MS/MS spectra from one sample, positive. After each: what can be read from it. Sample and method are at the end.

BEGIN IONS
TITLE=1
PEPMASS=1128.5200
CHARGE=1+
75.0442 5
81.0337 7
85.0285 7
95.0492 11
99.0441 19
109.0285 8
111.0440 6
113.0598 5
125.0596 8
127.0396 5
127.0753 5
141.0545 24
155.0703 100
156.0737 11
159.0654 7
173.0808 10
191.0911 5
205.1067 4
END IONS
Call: Fragments with one fitting formula: 155.0703 C8H11O3+, 113.0598 C6H9O2+, 109.0285 C6H5O2+, 99.0441 C5H7O2+, 95.0492 C6H7O+, 85.0285 C4H5O2+, 81.0337 C5H5O+. Eluted at 5.3 min.

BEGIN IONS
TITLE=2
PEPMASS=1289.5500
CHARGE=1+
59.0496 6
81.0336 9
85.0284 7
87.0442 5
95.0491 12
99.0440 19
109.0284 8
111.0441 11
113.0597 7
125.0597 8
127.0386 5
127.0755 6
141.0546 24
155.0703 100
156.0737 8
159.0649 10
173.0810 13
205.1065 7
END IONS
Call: Fragments with one fitting formula: 155.0703 C8H11O3+, 141.0546 C7H9O3+, 125.0597 C7H9O2+, 113.0597 C6H9O2+, 111.0441 C6H7O2+, 85.0284 C4H5O2+, 81.0336 C5H5O+, 59.0496 C3H7O+. Eluted at 5.3 min.

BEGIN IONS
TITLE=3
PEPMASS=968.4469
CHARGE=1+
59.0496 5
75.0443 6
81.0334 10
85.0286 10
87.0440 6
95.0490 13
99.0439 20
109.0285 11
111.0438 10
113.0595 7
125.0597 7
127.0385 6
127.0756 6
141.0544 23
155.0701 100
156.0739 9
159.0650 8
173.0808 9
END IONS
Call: Fragments with one fitting formula: 127.0756 C7H11O2+, 109.0285 C6H5O2+, 87.0440 C4H7O2+, 85.0286 C4H5O2+, 75.0443 C3H7O2+, 59.0496 C3H7O+. Eluted at 5.1 min.

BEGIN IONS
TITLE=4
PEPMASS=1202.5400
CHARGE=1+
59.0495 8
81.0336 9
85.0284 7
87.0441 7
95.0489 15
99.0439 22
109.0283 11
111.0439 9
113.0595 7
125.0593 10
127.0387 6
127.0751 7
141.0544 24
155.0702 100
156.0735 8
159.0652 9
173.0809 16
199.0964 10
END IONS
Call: Fragments with one fitting formula: 87.0441 C4H7O2+, 85.0284 C4H5O2+, 81.0336 C5H5O+, 59.0495 C3H7O+. Eluted at 5.1 min.

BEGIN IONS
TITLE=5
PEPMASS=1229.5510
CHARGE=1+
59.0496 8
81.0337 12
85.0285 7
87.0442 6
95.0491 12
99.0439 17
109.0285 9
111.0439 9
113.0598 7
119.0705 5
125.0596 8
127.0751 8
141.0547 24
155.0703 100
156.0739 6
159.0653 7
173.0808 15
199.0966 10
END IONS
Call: Fragments with one fitting formula: 155.0703 C8H11O3+, 141.0547 C7H9O3+, 113.0598 C6H9O2+, 109.0285 C6H5O2+, 87.0442 C4H7O2+, 85.0285 C4H5O2+, 81.0337 C5H5O+, 59.0496 C3H7O+. Eluted at 5.2 min.

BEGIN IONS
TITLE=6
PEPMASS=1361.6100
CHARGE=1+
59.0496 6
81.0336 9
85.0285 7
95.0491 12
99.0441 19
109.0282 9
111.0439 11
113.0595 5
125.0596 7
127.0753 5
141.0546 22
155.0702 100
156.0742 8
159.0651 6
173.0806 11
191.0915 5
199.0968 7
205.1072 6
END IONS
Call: Fragments with one fitting formula: 99.0441 C5H7O2+, 85.0285 C4H5O2+, 81.0336 C5H5O+, 59.0496 C3H7O+. Eluted at 5.0 min.

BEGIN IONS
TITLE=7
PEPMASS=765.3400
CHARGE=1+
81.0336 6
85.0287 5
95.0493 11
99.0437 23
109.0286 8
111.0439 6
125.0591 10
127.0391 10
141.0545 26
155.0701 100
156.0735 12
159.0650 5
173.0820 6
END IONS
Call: Fragments with one fitting formula: 127.0391 C6H7O3+, 109.0286 C6H5O2+, 95.0493 C6H7O+, 81.0336 C5H5O+. Eluted at 5.0 min.

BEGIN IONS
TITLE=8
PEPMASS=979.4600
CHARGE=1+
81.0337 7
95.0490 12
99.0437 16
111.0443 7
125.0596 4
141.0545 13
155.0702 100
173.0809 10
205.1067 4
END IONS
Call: Fragments with one fitting formula: 111.0443 C6H7O2+, 81.0337 C5H5O+. Eluted at 5.2 min.

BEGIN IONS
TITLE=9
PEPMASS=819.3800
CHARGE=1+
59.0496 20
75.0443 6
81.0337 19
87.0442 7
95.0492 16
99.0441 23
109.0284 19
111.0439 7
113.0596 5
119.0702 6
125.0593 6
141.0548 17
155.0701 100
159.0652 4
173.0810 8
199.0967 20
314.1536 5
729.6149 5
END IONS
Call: Fragments with one fitting formula: 141.0548 C7H9O3+, 119.0702 C5H11O3+, 109.0284 C6H5O2+, 99.0441 C5H7O2+, 95.0492 C6H7O+, 87.0442 C4H7O2+, 81.0337 C5H5O+, 59.0496 C3H7O+. Eluted at 5.1 min.

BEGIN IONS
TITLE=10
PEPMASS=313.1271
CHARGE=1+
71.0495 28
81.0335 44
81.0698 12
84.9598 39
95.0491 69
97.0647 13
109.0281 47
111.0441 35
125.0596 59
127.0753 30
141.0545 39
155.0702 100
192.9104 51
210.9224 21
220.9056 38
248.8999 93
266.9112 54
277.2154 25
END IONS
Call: Fragments with one fitting formula: 111.0441 C6H7O2+, 81.0698 C6H9+, 81.0335 C5H5O+, 71.0495 C4H7O+. Eluted at 5.2 min.

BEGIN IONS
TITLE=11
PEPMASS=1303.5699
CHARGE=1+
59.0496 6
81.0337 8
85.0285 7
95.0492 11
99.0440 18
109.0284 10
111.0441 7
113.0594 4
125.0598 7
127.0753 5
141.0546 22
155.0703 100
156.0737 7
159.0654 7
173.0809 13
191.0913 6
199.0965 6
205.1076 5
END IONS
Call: Fragments with one fitting formula: 155.0703 C8H11O3+, 125.0598 C7H9O2+, 111.0441 C6H7O2+, 109.0284 C6H5O2+, 95.0492 C6H7O+, 85.0285 C4H5O2+, 81.0337 C5H5O+, 59.0496 C3H7O+. Eluted at 5.3 min.

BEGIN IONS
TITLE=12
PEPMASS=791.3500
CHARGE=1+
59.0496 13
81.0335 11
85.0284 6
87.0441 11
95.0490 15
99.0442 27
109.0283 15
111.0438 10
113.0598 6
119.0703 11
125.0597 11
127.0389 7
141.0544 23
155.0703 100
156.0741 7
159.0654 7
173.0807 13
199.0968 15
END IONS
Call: Fragments with one fitting formula: 155.0703 C8H11O3+, 125.0597 C7H9O2+, 119.0703 C5H11O3+, 113.0598 C6H9O2+, 99.0442 C5H7O2+, 87.0441 C4H7O2+, 81.0335 C5H5O+, 59.0496 C3H7O+. Eluted at 5.3 min.

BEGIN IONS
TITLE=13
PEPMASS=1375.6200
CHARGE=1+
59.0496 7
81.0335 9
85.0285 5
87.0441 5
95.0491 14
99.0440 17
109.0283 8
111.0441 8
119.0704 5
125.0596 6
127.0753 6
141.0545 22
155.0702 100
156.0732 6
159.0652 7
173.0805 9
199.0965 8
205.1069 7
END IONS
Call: Fragments with one fitting formula: 119.0704 C5H11O3+, 111.0441 C6H7O2+, 85.0285 C4H5O2+, 81.0335 C5H5O+, 59.0496 C3H7O+. Eluted at 5.2 min.

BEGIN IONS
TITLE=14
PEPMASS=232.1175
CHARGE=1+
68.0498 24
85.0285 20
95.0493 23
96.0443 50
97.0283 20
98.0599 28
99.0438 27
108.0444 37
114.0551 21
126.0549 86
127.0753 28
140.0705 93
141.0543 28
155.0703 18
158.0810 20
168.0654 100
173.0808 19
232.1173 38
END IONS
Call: Best ion formula, uncertain: C10H18NO5+. Estimated probability 0.81. Eluted at 5.1 min.

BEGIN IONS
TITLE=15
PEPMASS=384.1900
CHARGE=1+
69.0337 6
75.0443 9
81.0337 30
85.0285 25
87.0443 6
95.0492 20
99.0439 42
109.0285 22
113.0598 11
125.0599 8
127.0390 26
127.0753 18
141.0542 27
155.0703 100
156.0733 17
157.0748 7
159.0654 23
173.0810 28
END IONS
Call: Fragments with one fitting formula: 155.0703 C8H11O3+, 127.0390 C6H7O3+, 113.0598 C6H9O2+, 109.0285 C6H5O2+, 95.0492 C6H7O+, 85.0285 C4H5O2+, 81.0337 C5H5O+, 75.0443 C3H7O2+. Eluted at 5.2 min.

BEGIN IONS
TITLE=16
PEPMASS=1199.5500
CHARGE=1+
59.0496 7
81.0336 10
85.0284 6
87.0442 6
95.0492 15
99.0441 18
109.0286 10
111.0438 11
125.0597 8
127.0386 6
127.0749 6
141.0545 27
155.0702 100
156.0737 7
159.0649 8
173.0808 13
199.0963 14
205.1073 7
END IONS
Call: Fragments with one fitting formula: 125.0597 C7H9O2+, 109.0286 C6H5O2+, 99.0441 C5H7O2+, 95.0492 C6H7O+, 87.0442 C4H7O2+, 85.0284 C4H5O2+, 81.0336 C5H5O+, 59.0496 C3H7O+. Eluted at 5.1 min.

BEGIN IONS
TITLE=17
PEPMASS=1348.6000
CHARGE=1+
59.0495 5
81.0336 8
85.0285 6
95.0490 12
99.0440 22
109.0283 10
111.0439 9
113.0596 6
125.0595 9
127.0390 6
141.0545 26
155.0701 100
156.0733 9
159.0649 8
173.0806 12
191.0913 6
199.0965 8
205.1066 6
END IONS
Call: Fragments with one fitting formula: 127.0390 C6H7O3+, 85.0285 C4H5O2+, 81.0336 C5H5O+, 59.0495 C3H7O+. Eluted at 5.2 min.

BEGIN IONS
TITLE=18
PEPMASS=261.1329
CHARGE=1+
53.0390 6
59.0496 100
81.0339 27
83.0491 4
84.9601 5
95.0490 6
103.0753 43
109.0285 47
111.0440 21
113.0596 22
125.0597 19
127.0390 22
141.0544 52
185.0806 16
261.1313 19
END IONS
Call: Fragments: 141.0544 C7H9O3+, 59.0496 C3H7O+. Best ion formula, uncertain: C12H21O6+. Estimated probability 0.72. Eluted at 5.3 min.

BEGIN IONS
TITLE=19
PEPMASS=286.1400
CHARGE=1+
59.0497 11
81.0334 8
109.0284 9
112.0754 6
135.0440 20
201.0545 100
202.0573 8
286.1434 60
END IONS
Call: Tentative formulas, best first: C10H25NO6P+, score 0.13. Fragments with one fitting formula: 59.0497 C3H7O+. Eluted at 5.3 min.

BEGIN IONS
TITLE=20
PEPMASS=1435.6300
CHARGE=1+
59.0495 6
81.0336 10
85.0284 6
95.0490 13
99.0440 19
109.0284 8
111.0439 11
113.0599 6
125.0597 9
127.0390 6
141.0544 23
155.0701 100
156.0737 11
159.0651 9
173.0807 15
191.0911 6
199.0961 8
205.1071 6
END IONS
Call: Fragments with one fitting formula: 127.0390 C6H7O3+, 125.0597 C7H9O2+, 113.0599 C6H9O2+, 85.0284 C4H5O2+, 81.0336 C5H5O+, 59.0495 C3H7O+. Eluted at 5.1 min.

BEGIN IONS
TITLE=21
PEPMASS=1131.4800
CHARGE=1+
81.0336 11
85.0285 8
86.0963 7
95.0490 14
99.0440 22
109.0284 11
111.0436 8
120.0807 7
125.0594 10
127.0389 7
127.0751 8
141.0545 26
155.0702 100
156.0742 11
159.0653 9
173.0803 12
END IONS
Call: Fragments with one fitting formula: 120.0807 C8H10N+, 109.0284 C6H5O2+, 86.0963 C5H12N+, 85.0285 C4H5O2+, 81.0336 C5H5O+. Eluted at 5.0 min.

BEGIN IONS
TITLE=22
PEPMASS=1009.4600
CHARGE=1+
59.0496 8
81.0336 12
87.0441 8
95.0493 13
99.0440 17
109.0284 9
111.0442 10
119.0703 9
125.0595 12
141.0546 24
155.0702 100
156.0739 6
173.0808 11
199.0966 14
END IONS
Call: Fragments with one fitting formula: 119.0703 C5H11O3+, 111.0442 C6H7O2+, 109.0284 C6H5O2+, 95.0493 C6H7O+, 87.0441 C4H7O2+, 81.0336 C5H5O+, 59.0496 C3H7O+. Eluted at 5.3 min.

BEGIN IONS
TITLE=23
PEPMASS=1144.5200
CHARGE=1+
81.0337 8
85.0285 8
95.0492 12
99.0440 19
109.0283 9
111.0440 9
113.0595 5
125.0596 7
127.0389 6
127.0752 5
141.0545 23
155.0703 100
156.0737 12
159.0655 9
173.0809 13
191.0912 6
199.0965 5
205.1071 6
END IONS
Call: Best ion formula, uncertain: C54H82NO25+. Another ion of the same compound would help confirm this. Estimated probability 0.51. Eluted at 5.3 min.

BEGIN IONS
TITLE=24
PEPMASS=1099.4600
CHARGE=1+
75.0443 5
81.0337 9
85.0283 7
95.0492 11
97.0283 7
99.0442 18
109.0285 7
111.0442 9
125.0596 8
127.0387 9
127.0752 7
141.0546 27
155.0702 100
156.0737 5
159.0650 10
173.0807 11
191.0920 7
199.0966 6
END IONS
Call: Fragments with one fitting formula: 141.0546 C7H9O3+, 111.0442 C6H7O2+, 109.0285 C6H5O2+, 99.0442 C5H7O2+, 95.0492 C6H7O+, 85.0283 C4H5O2+, 81.0337 C5H5O+, 75.0443 C3H7O2+. Eluted at 5.3 min.

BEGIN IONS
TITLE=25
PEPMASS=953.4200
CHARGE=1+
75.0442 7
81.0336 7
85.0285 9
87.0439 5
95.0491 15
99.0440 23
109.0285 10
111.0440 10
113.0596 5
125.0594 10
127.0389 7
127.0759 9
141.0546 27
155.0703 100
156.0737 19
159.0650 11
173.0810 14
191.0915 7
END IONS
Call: Fragments with one fitting formula: 155.0703 C8H11O3+, 141.0546 C7H9O3+, 127.0759 C7H11O2+, 109.0285 C6H5O2+, 95.0491 C6H7O+, 85.0285 C4H5O2+, 81.0336 C5H5O+, 75.0442 C3H7O2+. Eluted at 5.2 min.

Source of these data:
Organism or sample type: Homo sapiens
MS platform: Q Exactive
Study design: Human samples (likely saliva cortisol series) collected at several times of day and profiled by untargeted LC-MS as part of a SEED project. The design supports comparing collection time points within the same subject.
Preparation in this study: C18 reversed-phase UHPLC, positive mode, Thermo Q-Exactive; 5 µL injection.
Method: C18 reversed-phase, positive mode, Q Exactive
Time: 12:00
Dataset: SEED - - part 1 Jan 2018
